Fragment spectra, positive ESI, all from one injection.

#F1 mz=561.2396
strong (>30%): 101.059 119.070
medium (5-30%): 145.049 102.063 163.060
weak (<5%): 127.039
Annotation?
Small ions: 119.070 C5H11O3+, 101.059 C5H9O2+. Observed at 0.6 min.

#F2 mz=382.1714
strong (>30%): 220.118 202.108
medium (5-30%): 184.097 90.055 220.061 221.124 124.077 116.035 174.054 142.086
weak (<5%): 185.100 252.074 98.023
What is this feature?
[M+H]+ of C15H27NO10; a weak lead is CC(C)(COC1OC(CO)C(O)C(O)C1O)C(O)C(=O)NCCC(=O)O or something close to it. Likely class: Fatty Acyls. Observed at 0.7 min.
Candidates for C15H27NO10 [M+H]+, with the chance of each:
- CC(C)(COC1OC(CO)C(O)C(O)C1O)C(O)C(=O)NCCC(=O)O 23%
- none of these 77%
Peaks:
- m/z 90.055 C3H8NO2+
- m/z 98.023 C4H4NO2+
- m/z 116.035 C4H6NO3+
- m/z 124.077 C7H10NO+
- m/z 142.086 C7H12NO2+
- m/z 184.097 C9H14NO3+
- m/z 202.108 C9H16NO4+
- m/z 220.118 C9H18NO5+

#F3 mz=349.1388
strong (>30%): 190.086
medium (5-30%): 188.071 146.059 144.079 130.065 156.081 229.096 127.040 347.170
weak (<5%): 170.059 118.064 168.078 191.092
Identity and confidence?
Best ion formula, uncertain: C17H21N2O6+. Likely class: Carboxylic acids and derivatives. Observed at 0.9 min.
Peaks:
- m/z 127.040 C6H7O3+
- m/z 130.065 C9H8N+
- m/z 156.081 C11H10N+
- m/z 170.059 C11H8NO+
- m/z 188.071 C11H10NO2+
- m/z 190.086 C11H12NO2+

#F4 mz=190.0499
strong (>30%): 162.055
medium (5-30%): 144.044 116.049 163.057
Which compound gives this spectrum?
Likely Kynurenic acid, O=C(O)c1cc(=O)c2ccccc2[nH]1 (C10H7NO3, [M+H]+). Likely class: Quinolines and derivatives. Observed at 1.3 min.
Candidates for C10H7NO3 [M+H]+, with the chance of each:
- Kynurenic acid, O=C(O)c1cc(=O)c2ccccc2[nH]1 79%
- 8-hydroxy-2-quinolinecarboxylic acid, O=C(O)c1ccc2cccc(O)c2n1 5%
- none of these 16%
Peaks:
- m/z 116.049 C8H6N+
- m/z 144.044 C9H6NO+
- m/z 162.055 C9H8NO2+

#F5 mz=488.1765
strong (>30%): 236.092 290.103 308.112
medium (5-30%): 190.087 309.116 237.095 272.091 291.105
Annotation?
Likely formula C21H29NO12 ([M+H]+, ion C21H30NO12+). Observed at 1.4 min.
Peaks:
- m/z 190.087 C11H12NO2+
- m/z 236.092 C12H14NO4+
- m/z 290.103 C15H16NO5+
- m/z 308.112 C15H18NO6+

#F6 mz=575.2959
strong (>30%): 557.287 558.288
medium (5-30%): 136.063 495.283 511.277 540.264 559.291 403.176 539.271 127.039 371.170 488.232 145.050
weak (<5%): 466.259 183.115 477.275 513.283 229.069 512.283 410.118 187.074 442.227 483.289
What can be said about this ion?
Small ions: 145.050 C6H9O4+, 127.039 C6H7O3+. Observed at 1.4 min.

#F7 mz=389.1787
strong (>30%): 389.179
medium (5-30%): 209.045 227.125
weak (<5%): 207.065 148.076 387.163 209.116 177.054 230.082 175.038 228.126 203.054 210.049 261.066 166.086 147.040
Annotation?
Neutral losses: C6H10O5 to 227.125, C6H12O6 to 209.116. Observed at 1.9 min.

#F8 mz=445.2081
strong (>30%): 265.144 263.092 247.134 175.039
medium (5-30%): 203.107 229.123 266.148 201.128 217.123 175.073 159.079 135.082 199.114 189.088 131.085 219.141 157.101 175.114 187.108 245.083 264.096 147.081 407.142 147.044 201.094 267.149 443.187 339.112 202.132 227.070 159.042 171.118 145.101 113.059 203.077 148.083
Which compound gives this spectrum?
[M+H]+ of C21H32O10; a weak lead is dihydrophaseic acid 4-O-glucoside, CC(C=CC1(O)C2(C)COC1(C)CC(OC1OC(CO)C(O)C(O)C1O)C2)=CC(=O)O or something close to it. Observed at 2.0 min.

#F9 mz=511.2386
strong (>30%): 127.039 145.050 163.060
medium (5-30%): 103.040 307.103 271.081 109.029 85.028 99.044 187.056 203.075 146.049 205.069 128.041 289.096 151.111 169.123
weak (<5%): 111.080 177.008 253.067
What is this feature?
Likely formula C22H38O13 ([M+H]+, ion C22H39O13+). Observed at 2.0 min.
Peaks:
- m/z 85.028 C4H5O2+
- m/z 99.044 C5H7O2+
- m/z 103.040 C4H7O3+
- m/z 109.029 C6H5O2+
- m/z 111.080 C7H11O+
- m/z 127.039 C6H7O3+
- m/z 145.050 C6H9O4+
- m/z 151.111 C10H15O+
- m/z 163.060 C6H11O5+
- m/z 271.081 C12H15O7+
- m/z 307.103 C12H19O9+

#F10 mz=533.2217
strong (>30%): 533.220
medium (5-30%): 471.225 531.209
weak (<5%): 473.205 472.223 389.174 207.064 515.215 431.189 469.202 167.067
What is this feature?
The ion is C22H38NaO13+. Another ion of the same compound would help confirm this. Observed at 2.0 min.

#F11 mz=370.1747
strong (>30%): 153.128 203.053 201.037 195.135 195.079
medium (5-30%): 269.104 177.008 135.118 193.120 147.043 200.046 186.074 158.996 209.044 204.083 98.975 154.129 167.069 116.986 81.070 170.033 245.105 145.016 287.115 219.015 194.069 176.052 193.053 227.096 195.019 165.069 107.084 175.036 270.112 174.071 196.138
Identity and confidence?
Small ions: 81.070 C6H9+. Observed at 2.2 min.

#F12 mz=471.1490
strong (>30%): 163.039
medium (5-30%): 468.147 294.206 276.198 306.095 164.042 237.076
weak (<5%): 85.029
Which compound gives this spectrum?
Best ion formula, uncertain: C21H27O12+. Observed at 2.5 min.
Peaks:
- m/z 85.029 C4H5O2+
- m/z 163.039 C9H7O3+
- m/z 237.076 C12H13O5+

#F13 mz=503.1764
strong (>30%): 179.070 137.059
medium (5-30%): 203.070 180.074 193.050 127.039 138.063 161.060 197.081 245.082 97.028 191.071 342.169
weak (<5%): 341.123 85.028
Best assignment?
Best ion formula, uncertain: C22H31O13+. Observed at 2.8 min.
Peaks:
- m/z 85.028 C4H5O2+
- m/z 97.028 C5H5O2+
- m/z 127.039 C6H7O3+
- m/z 137.059 C8H9O2+
- m/z 161.060 C10H9O2+
- m/z 179.070 C10H11O3+
- m/z 191.071 C11H11O3+
- m/z 193.050 C10H9O4+
- m/z 197.081 C10H13O4+
- m/z 203.070 C12H11O3+
- m/z 341.123 C16H21O8+

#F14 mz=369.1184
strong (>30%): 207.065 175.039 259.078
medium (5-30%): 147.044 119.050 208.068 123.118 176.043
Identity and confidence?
Likely formula C17H20O9 ([M+H]+, ion C17H21O9+). Likely class: Cinnamic acids and derivatives. A better scan would help confirm this. Observed at 2.9 min.
Candidates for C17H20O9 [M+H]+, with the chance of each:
- Methyl chlorogenate, COC(=O)C1(O)CC(O)C(O)C(OC(=O)C=Cc2ccc(O)c(O)c2)C1 30%
- Methyl-4-O-caffeoylquinate, COC(=O)C1(O)CC(O)C(OC(=O)C=Cc2ccc(O)c(O)c2)C(O)C1 10%
- 3-O-caffeoyl-1-methylquinic acid, COC1(C(=O)O)CC(O)C(O)C(OC(=O)C=Cc2ccc(O)c(O)c2)C1 6%
- COC1(C(=O)O)CC(O)C(OC(=O)C=Cc2ccc(O)c(O)c2)C(O)C1 3%
- COC1(C(=O)O)CCC(OC(=O)C=Cc2ccc(O)c(O)c2)C(O)C1O 3%
- none of these 48%
Peaks:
- m/z 147.044 C9H7O2+
- m/z 175.039 C10H7O3+
- m/z 207.065 C11H11O4+

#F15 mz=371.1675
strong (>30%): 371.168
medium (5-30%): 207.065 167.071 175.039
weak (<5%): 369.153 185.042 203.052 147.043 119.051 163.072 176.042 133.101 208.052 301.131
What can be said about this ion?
Likely formula C16H28O8 ([M+Na]+, ion C16H28NaO8+). Observed at 3.0 min.
Peaks:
- m/z 133.101 C10H13+
- m/z 163.072 C8H12NaO2+
- m/z 167.071 C9H11O3+
- m/z 175.039 C10H7O3+
- m/z 185.042 C6H10NaO5+
- m/z 203.052 C6H12NaO6+
- m/z 371.168 C16H28NaO8+ (precursor)

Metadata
Source given for the study: food metagenome
Mass spectrometer: maXis
Method: dilution 1x
Extract: ethanol
Dataset: GFOP - Food - Plate16 fruit/veg
